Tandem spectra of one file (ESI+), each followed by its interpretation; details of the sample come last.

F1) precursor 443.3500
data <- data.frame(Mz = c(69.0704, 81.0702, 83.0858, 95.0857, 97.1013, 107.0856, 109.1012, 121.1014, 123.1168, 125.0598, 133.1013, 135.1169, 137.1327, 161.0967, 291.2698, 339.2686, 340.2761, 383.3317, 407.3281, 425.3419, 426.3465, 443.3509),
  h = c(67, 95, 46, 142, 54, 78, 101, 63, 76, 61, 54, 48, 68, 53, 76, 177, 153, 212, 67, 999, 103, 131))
Ion formula probably C29H47O3+. This scan alone may not settle the call. Retention 5.9 min.
Peak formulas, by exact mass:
  m/z 69.0704 C5H9+
  m/z 81.0702 C6H9+
  m/z 83.0858 C6H11+
  m/z 95.0857 C7H11+
  m/z 97.1013 C7H13+
  m/z 107.0856 C8H11+
  m/z 109.1012 C8H13+
  m/z 123.1168 C9H15+
  m/z 125.0598 C7H9O2+
  m/z 135.1169 C10H15+
  m/z 137.1327 C10H17+
  m/z 161.0967 C11H13O+
  m/z 291.2698 C20H35O+
  m/z 339.2686 C24H35O+
  m/z 340.2761 C24H36O+•
  m/z 383.3317 C27H43O+ loss of C2H4O2
  m/z 425.3419 C29H45O2+ loss of H2O
  m/z 443.3509 C29H47O3+ precursor
Structure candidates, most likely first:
  13'-carboxy-alpha-tocopherol, Cc1c(C)c2c(c(C)c1O)CCC(C)(CCCC(C)CCCC(C)CCCC(C)C(=O)O)O2 as [M+H-H2O]+ 0.12
  CC(C)=CCCC(C)=CCCC(C)=CCCC(C)(O)CCc1c(C)c(O)c(C)c(C)c1O as [M+H]+ 0.04
  CC(C=O)=CCCC(C)CCCC(C)CCCC1(C)CCc2c(C)c(O)c(C)c(C)c2O1 as [M+H]+ (in silico) 0.03
  other 0.81

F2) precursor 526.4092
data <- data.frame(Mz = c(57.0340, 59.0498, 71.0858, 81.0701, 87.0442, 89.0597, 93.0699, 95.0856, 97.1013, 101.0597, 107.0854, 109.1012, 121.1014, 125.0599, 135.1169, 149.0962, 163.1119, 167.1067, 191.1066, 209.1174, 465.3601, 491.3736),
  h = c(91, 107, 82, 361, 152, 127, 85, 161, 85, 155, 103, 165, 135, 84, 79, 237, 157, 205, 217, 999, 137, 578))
C30H56NO6+; most likely C30H52O6 as [M+NH4]+. No structure assigned. Retention 5.9 min.
Peak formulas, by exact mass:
  m/z 57.0340 C3H5O+
  m/z 59.0498 C3H7O+
  m/z 71.0858 C5H11+
  m/z 81.0701 C6H9+
  m/z 87.0442 C4H7O2+
  m/z 93.0699 C7H9+
  m/z 95.0856 C7H11+
  m/z 97.1013 C7H13+
  m/z 101.0597 C5H9O2+
  m/z 107.0854 C8H11+
  m/z 109.1012 C8H13+
  m/z 125.0599 C7H9O2+
  m/z 135.1169 C10H15+
  m/z 149.0962 C10H13O+
  m/z 163.1119 C11H15O+
  m/z 167.1067 C10H15O2+
  m/z 191.1066 C12H15O2+
  m/z 209.1174 C12H17O3+
  m/z 465.3601 C28H49O5+ loss of C2H7NO
  m/z 491.3736 C30H51O5+ loss of H2O + NH3

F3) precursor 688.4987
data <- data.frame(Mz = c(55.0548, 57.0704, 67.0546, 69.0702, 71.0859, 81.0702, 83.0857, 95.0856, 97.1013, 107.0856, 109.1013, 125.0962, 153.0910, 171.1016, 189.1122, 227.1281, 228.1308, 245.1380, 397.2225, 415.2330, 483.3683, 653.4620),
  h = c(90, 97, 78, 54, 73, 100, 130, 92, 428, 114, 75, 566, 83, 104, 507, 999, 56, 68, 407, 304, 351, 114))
Ion formula probably C37H70NO10+. Retention 5.9 min.
Peak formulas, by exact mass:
  m/z 55.0548 C4H7+
  m/z 57.0704 C4H9+
  m/z 67.0546 C5H7+
  m/z 69.0702 C5H9+
  m/z 71.0859 C5H11+
  m/z 81.0702 C6H9+
  m/z 83.0857 C6H11+
  m/z 95.0856 C7H11+
  m/z 97.1013 C7H13+
  m/z 107.0856 C8H11+
  m/z 109.1013 C8H13+
  m/z 153.0910 C9H13O2+
  m/z 171.1016 C9H15O3+
  m/z 189.1122 C9H17O4+
  m/z 227.1281 C12H19O4+
  m/z 245.1380 C12H21O5+
  m/z 415.2330 C21H35O8+
  m/z 483.3683 C28H51O6+
  m/z 653.4620 C37H65O9+ loss of H2O + NH3

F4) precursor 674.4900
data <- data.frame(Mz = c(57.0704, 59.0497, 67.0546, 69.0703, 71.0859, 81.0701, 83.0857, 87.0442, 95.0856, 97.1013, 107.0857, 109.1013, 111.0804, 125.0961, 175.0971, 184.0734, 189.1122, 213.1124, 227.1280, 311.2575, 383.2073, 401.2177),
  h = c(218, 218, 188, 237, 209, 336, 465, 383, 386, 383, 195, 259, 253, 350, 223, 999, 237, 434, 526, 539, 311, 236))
By mass alone: 109.1013 C8H13+, 107.0857 C8H11+, 97.1013 C7H13+, 95.0856 C7H11+, 87.0442 C4H7O2+, 83.0857 C6H11+, 81.0701 C6H9+, 71.0859 C5H11+, 69.0703 C5H9+, 67.0546 C5H7+, 59.0497 C3H7O+, 57.0704 C4H9+. Tentative formulas, best first: C40H69NO5P+ 0.25. Retention 5.9 min.

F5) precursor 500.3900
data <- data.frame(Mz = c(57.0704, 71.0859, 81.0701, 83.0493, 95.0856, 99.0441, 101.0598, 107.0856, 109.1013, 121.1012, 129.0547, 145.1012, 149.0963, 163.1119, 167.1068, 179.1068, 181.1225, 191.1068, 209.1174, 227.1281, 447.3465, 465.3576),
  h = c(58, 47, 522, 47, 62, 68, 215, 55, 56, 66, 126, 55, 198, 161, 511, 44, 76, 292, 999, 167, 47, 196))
By mass alone: 163.1119 C11H15O+, 149.0963 C10H13O+, 145.1012 C11H13+, 109.1013 C8H13+, 107.0856 C8H11+, 95.0856 C7H11+, 81.0701 C6H9+, 57.0704 C4H9+. Retention 5.9 min.

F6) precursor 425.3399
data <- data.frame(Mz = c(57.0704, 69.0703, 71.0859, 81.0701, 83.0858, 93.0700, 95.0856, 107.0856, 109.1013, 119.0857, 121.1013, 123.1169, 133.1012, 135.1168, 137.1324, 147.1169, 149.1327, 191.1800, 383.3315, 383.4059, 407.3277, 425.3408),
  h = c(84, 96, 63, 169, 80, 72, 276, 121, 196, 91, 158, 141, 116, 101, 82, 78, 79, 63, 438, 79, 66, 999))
Ion formula C29H45O2+; adduct and structure open. Class: Steroids and steroid derivatives. This scan alone may not settle the call. Retention 5.8 min.
Peak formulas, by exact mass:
  m/z 57.0704 C4H9+
  m/z 69.0703 C5H9+
  m/z 71.0859 C5H11+
  m/z 81.0701 C6H9+
  m/z 83.0858 C6H11+
  m/z 93.0700 C7H9+
  m/z 95.0856 C7H11+
  m/z 107.0856 C8H11+
  m/z 109.1013 C8H13+
  m/z 119.0857 C9H11+
  m/z 123.1169 C9H15+
  m/z 135.1168 C10H15+
  m/z 137.1324 C10H17+
  m/z 147.1169 C11H15+
  m/z 149.1327 C11H17+
  m/z 191.1800 C14H23+
  m/z 383.3315 C27H43O+ loss of C2H2O
  m/z 425.3408 C29H45O2+ precursor

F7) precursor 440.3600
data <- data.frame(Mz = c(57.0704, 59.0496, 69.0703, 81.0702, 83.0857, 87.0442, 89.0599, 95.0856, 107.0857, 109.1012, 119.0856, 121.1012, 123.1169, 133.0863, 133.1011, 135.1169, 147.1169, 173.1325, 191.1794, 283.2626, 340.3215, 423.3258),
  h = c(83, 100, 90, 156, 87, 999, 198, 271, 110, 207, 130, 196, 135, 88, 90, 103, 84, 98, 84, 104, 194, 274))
By mass alone: 173.1325 C13H17+, 147.1169 C11H15+, 135.1169 C10H15+, 123.1169 C9H15+, 119.0856 C9H11+, 109.1012 C8H13+, 107.0857 C8H11+, 95.0856 C7H11+, 89.0599 C4H9O2+, 87.0442 C4H7O2+, 83.0857 C6H11+, 81.0702 C6H9+, 69.0703 C5H9+, 59.0496 C3H7O+, 57.0704 C4H9+. Commonly read as 89.0599 (polyethylene glycol unit), though other structures fit. Retention 6.0 min.

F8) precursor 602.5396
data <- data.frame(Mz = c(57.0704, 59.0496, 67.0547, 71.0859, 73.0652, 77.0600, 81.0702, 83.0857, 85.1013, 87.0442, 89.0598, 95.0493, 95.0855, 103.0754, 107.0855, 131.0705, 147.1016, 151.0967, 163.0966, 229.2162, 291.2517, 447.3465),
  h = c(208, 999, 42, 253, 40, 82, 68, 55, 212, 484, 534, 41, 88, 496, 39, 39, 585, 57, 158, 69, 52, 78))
By mass alone: 95.0855 C7H11+, 89.0598 C4H9O2+, 87.0442 C4H7O2+, 85.1013 C6H13+, 83.0857 C6H11+, 81.0702 C6H9+, 77.0600 C3H9O2+, 71.0859 C5H11+, 59.0496 C3H7O+, 57.0704 C4H9+. Commonly read as 89.0598 (polyethylene glycol unit), though other structures fit. Retention 5.9 min.

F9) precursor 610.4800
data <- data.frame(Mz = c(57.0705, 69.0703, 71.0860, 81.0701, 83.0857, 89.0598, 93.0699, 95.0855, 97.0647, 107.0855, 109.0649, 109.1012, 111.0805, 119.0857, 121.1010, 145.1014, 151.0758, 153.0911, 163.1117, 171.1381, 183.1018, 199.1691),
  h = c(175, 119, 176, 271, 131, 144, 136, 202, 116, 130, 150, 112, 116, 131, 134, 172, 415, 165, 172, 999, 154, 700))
By mass alone: 145.1014 C11H13+, 119.0857 C9H11+, 109.1012 C8H13+, 107.0855 C8H11+, 95.0855 C7H11+, 93.0699 C7H9+, 89.0598 C4H9O2+, 83.0857 C6H11+, 81.0701 C6H9+, 71.0860 C5H11+, 69.0703 C5H9+, 57.0705 C4H9+. Tentative formulas, best first: C32H69NO7P+ 0.24; C39H64NO4+ 0.14. Retention 5.9 min.

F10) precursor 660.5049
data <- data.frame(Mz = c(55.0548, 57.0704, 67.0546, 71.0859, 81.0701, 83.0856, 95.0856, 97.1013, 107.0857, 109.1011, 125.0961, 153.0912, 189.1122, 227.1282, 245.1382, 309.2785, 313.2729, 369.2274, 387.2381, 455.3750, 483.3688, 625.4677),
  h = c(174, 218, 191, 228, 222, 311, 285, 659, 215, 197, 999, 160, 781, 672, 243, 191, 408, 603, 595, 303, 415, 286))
Ion formula probably C36H70NO9+. Retention 6.0 min.
Peak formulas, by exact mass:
  m/z 55.0548 C4H7+
  m/z 57.0704 C4H9+
  m/z 67.0546 C5H7+
  m/z 71.0859 C5H11+
  m/z 81.0701 C6H9+
  m/z 83.0856 C6H11+
  m/z 95.0856 C7H11+
  m/z 97.1013 C7H13+
  m/z 107.0857 C8H11+
  m/z 109.1011 C8H13+
  m/z 153.0912 C9H13O2+
  m/z 189.1122 C9H17O4+
  m/z 227.1282 C12H19O4+
  m/z 245.1382 C12H21O5+
  m/z 309.2785 C20H37O2+
  m/z 313.2729 C19H37O3+
  m/z 387.2381 C20H35O7+
  m/z 455.3750 C27H51O5+
  m/z 483.3688 C28H51O6+
  m/z 625.4677 C36H65O8+ loss of H2O + NH3

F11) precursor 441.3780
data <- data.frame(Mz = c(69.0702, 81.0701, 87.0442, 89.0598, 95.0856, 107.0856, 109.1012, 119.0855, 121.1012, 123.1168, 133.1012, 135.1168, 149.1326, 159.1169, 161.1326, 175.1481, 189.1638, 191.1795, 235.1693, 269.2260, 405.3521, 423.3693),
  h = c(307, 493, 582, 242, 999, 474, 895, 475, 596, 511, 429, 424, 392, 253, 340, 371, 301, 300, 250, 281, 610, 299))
Precursor loses H2O to 423.3693. By mass alone: 161.1326 C12H17+, 159.1169 C12H15+, 149.1326 C11H17+, 135.1168 C10H15+, 123.1168 C9H15+, 119.0855 C9H11+, 109.1012 C8H13+, 107.0856 C8H11+, 95.0856 C7H11+, 89.0598 C4H9O2+, 87.0442 C4H7O2+, 81.0701 C6H9+, 69.0702 C5H9+. Commonly read as 89.0598 (polyethylene glycol unit), though other structures fit. Retention 5.9 min.

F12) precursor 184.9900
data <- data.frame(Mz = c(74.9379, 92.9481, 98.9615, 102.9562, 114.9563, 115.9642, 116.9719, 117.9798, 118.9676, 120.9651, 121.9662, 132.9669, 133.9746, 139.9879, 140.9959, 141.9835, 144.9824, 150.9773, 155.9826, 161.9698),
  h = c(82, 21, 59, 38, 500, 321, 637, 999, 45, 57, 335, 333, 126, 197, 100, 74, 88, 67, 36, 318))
Reads as inorganic or metal-containing ion. Retention 6.0 min.

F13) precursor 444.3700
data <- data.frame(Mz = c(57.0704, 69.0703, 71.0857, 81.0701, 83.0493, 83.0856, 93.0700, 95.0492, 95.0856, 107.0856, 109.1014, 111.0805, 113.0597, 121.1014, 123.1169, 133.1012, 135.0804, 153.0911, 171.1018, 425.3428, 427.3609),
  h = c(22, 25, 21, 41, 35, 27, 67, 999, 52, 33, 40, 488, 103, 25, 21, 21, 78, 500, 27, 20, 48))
Ion formula probably C25H50NO5+. Retention 5.8 min.
Peak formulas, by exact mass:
  m/z 81.0701 C6H9+
  m/z 93.0700 C7H9+
  m/z 95.0492 C6H7O+
  m/z 95.0856 C7H11+
  m/z 111.0805 C7H11O+
  m/z 113.0597 C6H9O2+
  m/z 135.0804 C9H11O+
  m/z 153.0911 C9H13O2+

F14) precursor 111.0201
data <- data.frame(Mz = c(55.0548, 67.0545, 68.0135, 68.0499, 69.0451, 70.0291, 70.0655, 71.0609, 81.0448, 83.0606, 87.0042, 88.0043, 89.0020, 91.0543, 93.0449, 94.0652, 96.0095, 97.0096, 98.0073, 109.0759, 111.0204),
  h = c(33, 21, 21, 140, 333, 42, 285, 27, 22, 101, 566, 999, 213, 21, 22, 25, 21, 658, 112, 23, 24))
Unknown. Retention 5.9 min.

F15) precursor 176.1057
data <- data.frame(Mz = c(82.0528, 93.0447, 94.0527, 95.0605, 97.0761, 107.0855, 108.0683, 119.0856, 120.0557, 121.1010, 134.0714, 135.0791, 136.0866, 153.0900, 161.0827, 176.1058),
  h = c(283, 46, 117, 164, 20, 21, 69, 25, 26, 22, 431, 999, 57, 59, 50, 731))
By mass alone: 136.0866 C7H10N3+. Retention 5.8 min.

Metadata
Organism or sample type: Homo sapiens
Mass spectrometer: Q Exactive
Run details: method: C18 positive ESI, Q Exactive; extract: ethanol-water (9:1); material: arm skin; clinical group: healthy
Data set: Amerindians UrbanizationGradient
